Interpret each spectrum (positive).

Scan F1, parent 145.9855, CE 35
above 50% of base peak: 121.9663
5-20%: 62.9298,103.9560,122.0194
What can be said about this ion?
Reads as inorganic or metal-containing ion. Estimated probability 0.80. It comes off at 489 s.

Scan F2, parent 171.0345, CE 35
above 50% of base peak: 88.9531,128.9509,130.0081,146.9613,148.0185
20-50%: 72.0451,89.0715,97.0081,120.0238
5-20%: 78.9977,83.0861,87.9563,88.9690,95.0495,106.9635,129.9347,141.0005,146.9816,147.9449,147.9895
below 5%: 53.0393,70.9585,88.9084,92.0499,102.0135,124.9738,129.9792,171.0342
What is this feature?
No formula scored well. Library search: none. The spectrum may be mixed. It comes off at 485 s.

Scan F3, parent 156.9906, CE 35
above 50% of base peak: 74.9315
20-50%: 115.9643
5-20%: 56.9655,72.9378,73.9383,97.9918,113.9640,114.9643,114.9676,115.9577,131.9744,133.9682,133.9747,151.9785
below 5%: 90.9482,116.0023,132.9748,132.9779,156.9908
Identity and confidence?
Reads as inorganic or metal-containing ion. Estimated probability 0.80. The spectrum may be mixed. It comes off at 489 s.

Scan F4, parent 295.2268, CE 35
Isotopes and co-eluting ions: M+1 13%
above 50% of base peak: 71.0862 [C5H11+],99.0809 [C6H11O+],218.9996,247.9672,270.9834,277.2156,295.2268 [precursor]
20-50%: 55.0550 [C4H7+],67.0550 [C5H7+],69.0706 [C5H9+],81.0706 [C6H9+],84.9602,93.0704 [C7H9+],97.1016 [C7H13+],107.0861 [C8H11+],151.1118 [C10H15O+]
5-20%: 57.0707 [C4H9+],79.0549 [C6H7+],83.0861 [C6H11+],95.0860 [C7H11+],109.1015 [C8H13+],121.1015 [C9H13+],125.0963 [C8H13O+],135.1169 [C10H15+],137.0960 [C9H13O+],139.1117 [C9H15O+],145.1012 [C11H13+],147.1166 [C11H15+],165.1274 [C11H17O+],218.9866,229.9569,248.8511,248.9241,252.9734,265.9797,271.9854
Which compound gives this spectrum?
C18H31O3+; most likely C18H30O3 as [M+H]+. No structure assigned. Estimated probability 0.85. It comes off at 489 s.

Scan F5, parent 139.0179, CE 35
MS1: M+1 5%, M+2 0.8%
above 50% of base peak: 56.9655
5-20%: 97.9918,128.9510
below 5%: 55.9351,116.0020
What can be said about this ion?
Reads as calcium adduct ion (CaC4H7N2O+). Estimated probability 0.92. It comes off at 491 s.

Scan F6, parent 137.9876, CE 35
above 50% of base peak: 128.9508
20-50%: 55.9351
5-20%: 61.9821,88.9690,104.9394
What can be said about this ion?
Reads as inorganic or metal-containing ion. Estimated probability 0.80. It comes off at 487 s.

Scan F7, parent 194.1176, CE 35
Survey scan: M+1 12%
above 50% of base peak: 194.1176 [precursor]
20-50%: 135.0441 [C8H7O2+ loss of C3H9N]
5-20%: 58.0659 [C3H8N+]
What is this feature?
Tentatively (4-carboxyphenyl)methyl-trimethylazanium, C[N+](C)(C)Cc1ccc(C(=O)O)cc1 (C11H16NO2, [M]+). Estimated probability 0.58. It comes off at 485 s.
Chance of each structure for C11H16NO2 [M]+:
- (4-carboxyphenyl)methyl-trimethylazanium, C[N+](C)(C)Cc1ccc(C(=O)O)cc1: 0.58
- (3-carboxyphenyl)methyl-trimethylazanium, C[N+](C)(C)Cc1cccc(C(=O)O)c1: 0.06
- none of these: 0.36

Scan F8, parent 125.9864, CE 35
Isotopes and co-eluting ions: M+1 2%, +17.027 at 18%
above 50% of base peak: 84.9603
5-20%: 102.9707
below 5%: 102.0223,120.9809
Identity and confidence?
Reads as calcium adduct ion (CaC3H4NO2+). Estimated probability 0.65. It comes off at 492 s.

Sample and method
MS platform: Thermo Q Exactive HF hybrid Orbitrap
Sample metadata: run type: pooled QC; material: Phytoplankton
Data set: Kīlauea lava fuels phytoplankton bloom in the North Pacific Ocean - study of particulate metabolites
